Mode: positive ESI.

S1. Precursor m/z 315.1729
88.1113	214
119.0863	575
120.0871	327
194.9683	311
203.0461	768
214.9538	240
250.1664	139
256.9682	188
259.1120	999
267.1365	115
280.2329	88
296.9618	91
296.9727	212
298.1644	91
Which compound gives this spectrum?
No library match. Formula: undetermined. Neutral losses: C4H8 to 259.1120. Fragments with one fitting formula: 119.0863 C9H11+, 88.1113 C5H14N+. Retention 73 s.

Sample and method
Method: positive mode
Run type: pooled QC
Study: Metabolomics Workbench ST000699 - GNPS - Human vitreous amino acid & lipid analysis
Tags: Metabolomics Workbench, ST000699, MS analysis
